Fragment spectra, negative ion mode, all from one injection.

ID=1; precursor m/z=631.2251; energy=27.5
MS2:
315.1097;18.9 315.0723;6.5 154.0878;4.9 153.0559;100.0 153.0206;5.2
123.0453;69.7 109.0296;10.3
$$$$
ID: By mass alone: 153.0559 C8H9O3-, 123.0453 C7H7O2-, 109.0296 C6H5O2-. Tentative formulas, best first: C29H35N4O12- (95% of fragment height).

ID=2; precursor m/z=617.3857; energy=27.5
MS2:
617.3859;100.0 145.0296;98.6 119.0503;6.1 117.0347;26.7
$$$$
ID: Tentatively 3-O-E-p-coumaroyl alphitolic acid, C=C(C)C1CCC2(C(=O)O)CCC3(C)C(CCC4C5(C)CC(O)C(OC(=O)C=Cc6ccc(O)cc6)C(C)(C)C5CCC43C)C12 or a related isomer (C39H54O6, [M-H]-). Likely class: Prenol lipids. (p = 0.66).
Chance of each structure for C39H54O6 [M-H]-: 3-O-cis-Coumaroylmaslinic acid, CC1(C)CCC2(C(=O)O)CCC3(C)C(=CCC4C5(C)CC(O)C(OC(=O)C=Cc6ccc(O)cc6)C(C)(C)C5CCC43C)C2C1 (10%); CC1CCC2(C(=O)O)CCC3(C)C(=CCC4C5(C)CC(O)C(OC(=O)C=Cc6ccc(O)cc6)C(C)(C)C5CCC43C)C2C1C (5%); 3-O-E-p-coumaroyl alphitolic acid, C=C(C)C1CCC2(C(=O)O)CCC3(C)C(CCC4C5(C)CC(O)C(OC(=O)C=Cc6ccc(O)cc6)C(C)(C)C5CCC43C)C12 (5%); CC1CC(C(=O)O)C2CCC3(C)C(=CCC4C5(C)CC(O)C(OC(=O)C=Cc6ccc(O)cc6)C(C)(C)C5CCC43C)C2C1C (4%); something else (76%)
Assigned peaks: 117.0347 C8H5O-; 119.0503 C8H7O-; 145.0296 C9H5O2-; 617.3859 C39H53O6- precursor

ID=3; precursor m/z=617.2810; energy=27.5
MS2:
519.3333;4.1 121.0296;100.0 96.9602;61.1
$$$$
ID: Ion formula probably C29H45O14-. (p = 0.53).
Assigned peaks: 121.0296 C7H5O2-

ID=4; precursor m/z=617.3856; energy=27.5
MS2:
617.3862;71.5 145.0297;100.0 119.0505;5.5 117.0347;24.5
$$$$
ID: Tentatively 3-O-E-p-coumaroyl alphitolic acid, C=C(C)C1CCC2(C(=O)O)CCC3(C)C(CCC4C5(C)CC(O)C(OC(=O)C=Cc6ccc(O)cc6)C(C)(C)C5CCC43C)C12 or a related isomer (C39H54O6, [M-H]-). (p = 0.66).
Chance of each structure for C39H54O6 [M-H]-: 3-O-cis-Coumaroylmaslinic acid, CC1(C)CCC2(C(=O)O)CCC3(C)C(=CCC4C5(C)CC(O)C(OC(=O)C=Cc6ccc(O)cc6)C(C)(C)C5CCC43C)C2C1 (10%); CC1CCC2(C(=O)O)CCC3(C)C(=CCC4C5(C)CC(O)C(OC(=O)C=Cc6ccc(O)cc6)C(C)(C)C5CCC43C)C2C1C (5%); 3-O-E-p-coumaroyl alphitolic acid, C=C(C)C1CCC2(C(=O)O)CCC3(C)C(CCC4C5(C)CC(O)C(OC(=O)C=Cc6ccc(O)cc6)C(C)(C)C5CCC43C)C12 (5%); CC1CC(C(=O)O)C2CCC3(C)C(=CCC4C5(C)CC(O)C(OC(=O)C=Cc6ccc(O)cc6)C(C)(C)C5CCC43C)C2C1C (4%); something else (76%)
Assigned peaks: 117.0347 C8H5O-; 119.0505 C8H7O-; 145.0297 C9H5O2-; 617.3862 C39H53O6- precursor

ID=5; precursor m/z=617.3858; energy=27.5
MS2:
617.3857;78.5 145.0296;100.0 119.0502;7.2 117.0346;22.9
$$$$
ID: Tentatively 3-O-E-p-coumaroyl alphitolic acid, C=C(C)C1CCC2(C(=O)O)CCC3(C)C(CCC4C5(C)CC(O)C(OC(=O)C=Cc6ccc(O)cc6)C(C)(C)C5CCC43C)C12 or a related isomer (C39H54O6, [M-H]-). (p = 0.66).
Chance of each structure for C39H54O6 [M-H]-: 3-O-cis-Coumaroylmaslinic acid, CC1(C)CCC2(C(=O)O)CCC3(C)C(=CCC4C5(C)CC(O)C(OC(=O)C=Cc6ccc(O)cc6)C(C)(C)C5CCC43C)C2C1 (10%); CC1CCC2(C(=O)O)CCC3(C)C(=CCC4C5(C)CC(O)C(OC(=O)C=Cc6ccc(O)cc6)C(C)(C)C5CCC43C)C2C1C (5%); 3-O-E-p-coumaroyl alphitolic acid, C=C(C)C1CCC2(C(=O)O)CCC3(C)C(CCC4C5(C)CC(O)C(OC(=O)C=Cc6ccc(O)cc6)C(C)(C)C5CCC43C)C12 (5%); CC1CC(C(=O)O)C2CCC3(C)C(=CCC4C5(C)CC(O)C(OC(=O)C=Cc6ccc(O)cc6)C(C)(C)C5CCC43C)C2C1C (4%); something else (76%)
Assigned peaks: 117.0346 C8H5O-; 119.0502 C8H7O-; 145.0296 C9H5O2-; 617.3857 C39H53O6- precursor

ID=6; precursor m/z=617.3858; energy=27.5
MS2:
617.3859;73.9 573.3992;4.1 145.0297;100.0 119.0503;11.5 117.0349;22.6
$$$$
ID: Tentatively 3-O-E-p-coumaroyl alphitolic acid, C=C(C)C1CCC2(C(=O)O)CCC3(C)C(CCC4C5(C)CC(O)C(OC(=O)C=Cc6ccc(O)cc6)C(C)(C)C5CCC43C)C12 or a related isomer (C39H54O6, [M-H]-). (p = 0.65).
Chance of each structure for C39H54O6 [M-H]-: 3-O-cis-Coumaroylmaslinic acid, CC1(C)CCC2(C(=O)O)CCC3(C)C(=CCC4C5(C)CC(O)C(OC(=O)C=Cc6ccc(O)cc6)C(C)(C)C5CCC43C)C2C1 (10%); CC1CCC2(C(=O)O)CCC3(C)C(=CCC4C5(C)CC(O)C(OC(=O)C=Cc6ccc(O)cc6)C(C)(C)C5CCC43C)C2C1C (5%); 3-O-E-p-coumaroyl alphitolic acid, C=C(C)C1CCC2(C(=O)O)CCC3(C)C(CCC4C5(C)CC(O)C(OC(=O)C=Cc6ccc(O)cc6)C(C)(C)C5CCC43C)C12 (5%); CC1CC(C(=O)O)C2CCC3(C)C(=CCC4C5(C)CC(O)C(OC(=O)C=Cc6ccc(O)cc6)C(C)(C)C5CCC43C)C2C1C (4%); something else (76%)
Assigned peaks: 117.0349 C8H5O-; 119.0503 C8H7O-; 145.0297 C9H5O2-; 617.3859 C39H53O6- precursor

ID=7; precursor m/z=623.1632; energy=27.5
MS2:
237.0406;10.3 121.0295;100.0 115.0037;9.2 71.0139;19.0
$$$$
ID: Tentative formulas, best first: C28H31O16- (100% of fragment height). Top candidate: [M-H]- of C28H32O16. Assuming C28H31O16-: fragment formulas: 237.0406 C11H9O6-, 121.0295 C7H5O2-, 115.0037 C4H3O4-, 71.0139 C3H3O2-.

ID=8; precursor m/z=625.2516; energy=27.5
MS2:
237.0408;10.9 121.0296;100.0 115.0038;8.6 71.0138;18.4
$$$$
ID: By mass alone: 115.0038 C4H3O4-, 71.0138 C3H3O2-. Tentative formulas, best first: C30H41O14- (100% of fragment height); C27H45O14S- (100% of fragment height).

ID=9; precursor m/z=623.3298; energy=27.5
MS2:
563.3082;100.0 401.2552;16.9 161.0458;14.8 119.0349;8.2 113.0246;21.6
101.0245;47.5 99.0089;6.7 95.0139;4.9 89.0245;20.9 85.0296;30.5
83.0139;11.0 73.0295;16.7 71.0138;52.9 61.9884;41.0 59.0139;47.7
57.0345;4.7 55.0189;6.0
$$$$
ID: Precursor loses C2H4O2 to 563.3082. By mass alone: 161.0458 C6H9O5-, 113.0246 C5H5O3-, 101.0245 C4H5O3-, 99.0089 C4H3O3-, 89.0245 C3H5O3-, 85.0296 C4H5O2-, 83.0139 C4H3O2-, 73.0295 C3H5O2-, 71.0138 C3H3O2-, 59.0139 C2H3O2-, 55.0189 C3H3O-. Tentative formulas, best first: C29H51O14- (92% of fragment height).

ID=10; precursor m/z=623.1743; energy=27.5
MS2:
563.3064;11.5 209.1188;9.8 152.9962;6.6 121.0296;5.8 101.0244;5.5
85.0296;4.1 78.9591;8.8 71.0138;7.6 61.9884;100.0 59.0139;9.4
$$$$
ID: Tentative formulas, best first: C38H28N2O5P- (81% of fragment height). Assuming C38H28N2O5P-: fragments: 152.9962 C3H6O5P-, 121.0296 C7H5O2-, 85.0296 C4H5O2-, 78.9591 O3P-, 71.0138 C3H3O2-, 59.0139 C2H3O2-.

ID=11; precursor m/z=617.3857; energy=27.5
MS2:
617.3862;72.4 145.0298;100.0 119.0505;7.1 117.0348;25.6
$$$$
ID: Tentatively 3-O-E-p-coumaroyl alphitolic acid, C=C(C)C1CCC2(C(=O)O)CCC3(C)C(CCC4C5(C)CC(O)C(OC(=O)C=Cc6ccc(O)cc6)C(C)(C)C5CCC43C)C12 or a related isomer (C39H54O6, [M-H]-). (p = 0.66).
Chance of each structure for C39H54O6 [M-H]-: 3-O-cis-Coumaroylmaslinic acid, CC1(C)CCC2(C(=O)O)CCC3(C)C(=CCC4C5(C)CC(O)C(OC(=O)C=Cc6ccc(O)cc6)C(C)(C)C5CCC43C)C2C1 (10%); CC1CCC2(C(=O)O)CCC3(C)C(=CCC4C5(C)CC(O)C(OC(=O)C=Cc6ccc(O)cc6)C(C)(C)C5CCC43C)C2C1C (5%); 3-O-E-p-coumaroyl alphitolic acid, C=C(C)C1CCC2(C(=O)O)CCC3(C)C(CCC4C5(C)CC(O)C(OC(=O)C=Cc6ccc(O)cc6)C(C)(C)C5CCC43C)C12 (5%); CC1CC(C(=O)O)C2CCC3(C)C(=CCC4C5(C)CC(O)C(OC(=O)C=Cc6ccc(O)cc6)C(C)(C)C5CCC43C)C2C1C (4%); something else (76%)
Assigned peaks: 117.0348 C8H5O-; 119.0505 C8H7O-; 145.0298 C9H5O2-; 617.3862 C39H53O6- precursor

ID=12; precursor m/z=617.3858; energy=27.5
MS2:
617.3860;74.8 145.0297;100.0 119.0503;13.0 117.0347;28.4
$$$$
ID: Tentatively 3-O-E-p-coumaroyl alphitolic acid, C=C(C)C1CCC2(C(=O)O)CCC3(C)C(CCC4C5(C)CC(O)C(OC(=O)C=Cc6ccc(O)cc6)C(C)(C)C5CCC43C)C12 or a related isomer (C39H54O6, [M-H]-). Likely class: Prenol lipids. (p = 0.66).
Chance of each structure for C39H54O6 [M-H]-: 3-O-cis-Coumaroylmaslinic acid, CC1(C)CCC2(C(=O)O)CCC3(C)C(=CCC4C5(C)CC(O)C(OC(=O)C=Cc6ccc(O)cc6)C(C)(C)C5CCC43C)C2C1 (10%); CC1CCC2(C(=O)O)CCC3(C)C(=CCC4C5(C)CC(O)C(OC(=O)C=Cc6ccc(O)cc6)C(C)(C)C5CCC43C)C2C1C (5%); 3-O-E-p-coumaroyl alphitolic acid, C=C(C)C1CCC2(C(=O)O)CCC3(C)C(CCC4C5(C)CC(O)C(OC(=O)C=Cc6ccc(O)cc6)C(C)(C)C5CCC43C)C12 (5%); CC1CC(C(=O)O)C2CCC3(C)C(=CCC4C5(C)CC(O)C(OC(=O)C=Cc6ccc(O)cc6)C(C)(C)C5CCC43C)C2C1C (4%); something else (76%)
Assigned peaks: 117.0347 C8H5O-; 119.0503 C8H7O-; 145.0297 C9H5O2-; 617.3860 C39H53O6- precursor

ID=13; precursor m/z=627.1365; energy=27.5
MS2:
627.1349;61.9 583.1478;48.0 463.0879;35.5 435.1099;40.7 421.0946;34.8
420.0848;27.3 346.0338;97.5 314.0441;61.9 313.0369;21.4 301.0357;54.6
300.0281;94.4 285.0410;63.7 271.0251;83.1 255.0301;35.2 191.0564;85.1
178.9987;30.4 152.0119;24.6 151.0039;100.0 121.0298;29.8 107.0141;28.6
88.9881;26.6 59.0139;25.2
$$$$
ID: C30H27O15-; most likely C30H28O15 as [M-H]-. No structure assigned. (p = 0.77).
Assigned peaks: 59.0139 C2H3O2-; 88.9881 C2HO4-; 121.0298 C7H5O2-; 152.0119 C7H4O4-•; 191.0564 C7H11O6-; 285.0410 C15H9O6-; 300.0281 C15H8O7-•; 301.0357 C15H9O7-; 313.0369 C16H9O7-; 314.0441 C16H10O7-•; 346.0338 C16H10O9-•; 420.0848 C23H16O8-•; 421.0946 C23H17O8-; 435.1099 C24H19O8-; 463.0879 C21H19O12-; 583.1478 C29H27O13- (loss of CO2); 627.1349 C30H27O15- precursor

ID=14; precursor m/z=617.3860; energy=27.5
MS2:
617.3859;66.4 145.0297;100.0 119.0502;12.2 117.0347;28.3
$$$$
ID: Tentatively 3-O-E-p-coumaroyl alphitolic acid, C=C(C)C1CCC2(C(=O)O)CCC3(C)C(CCC4C5(C)CC(O)C(OC(=O)C=Cc6ccc(O)cc6)C(C)(C)C5CCC43C)C12 or a related isomer (C39H54O6, [M-H]-). (p = 0.66).
Chance of each structure for C39H54O6 [M-H]-: 3-O-cis-Coumaroylmaslinic acid, CC1(C)CCC2(C(=O)O)CCC3(C)C(=CCC4C5(C)CC(O)C(OC(=O)C=Cc6ccc(O)cc6)C(C)(C)C5CCC43C)C2C1 (10%); CC1CCC2(C(=O)O)CCC3(C)C(=CCC4C5(C)CC(O)C(OC(=O)C=Cc6ccc(O)cc6)C(C)(C)C5CCC43C)C2C1C (5%); 3-O-E-p-coumaroyl alphitolic acid, C=C(C)C1CCC2(C(=O)O)CCC3(C)C(CCC4C5(C)CC(O)C(OC(=O)C=Cc6ccc(O)cc6)C(C)(C)C5CCC43C)C12 (5%); CC1CC(C(=O)O)C2CCC3(C)C(=CCC4C5(C)CC(O)C(OC(=O)C=Cc6ccc(O)cc6)C(C)(C)C5CCC43C)C2C1C (4%); something else (76%)
Assigned peaks: 117.0347 C8H5O-; 119.0502 C8H7O-; 145.0297 C9H5O2-; 617.3859 C39H53O6- precursor

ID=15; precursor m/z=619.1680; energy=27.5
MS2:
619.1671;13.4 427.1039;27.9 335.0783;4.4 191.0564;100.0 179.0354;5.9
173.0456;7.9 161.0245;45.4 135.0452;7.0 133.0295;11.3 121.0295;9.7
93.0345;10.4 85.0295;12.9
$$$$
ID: Tentative formulas, best first: C29H31O15- (100% of fragment height). Top candidate: [M-H]- of C29H32O15. Assuming C29H31O15-: fragments: 427.1039 C22H19O9-, 335.0783 C16H15O8-, 191.0564 C7H11O6-, 179.0354 C9H7O4-, 173.0456 C7H9O5-, 161.0245 C9H5O3-, 135.0452 C8H7O2-, 133.0295 C8H5O2-, 121.0295 C7H5O2-, 93.0345 C6H5O-, 85.0295 C4H5O2-.

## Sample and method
Organism listed for the study: Prunus persica
Acquired on: Q Exactive
Data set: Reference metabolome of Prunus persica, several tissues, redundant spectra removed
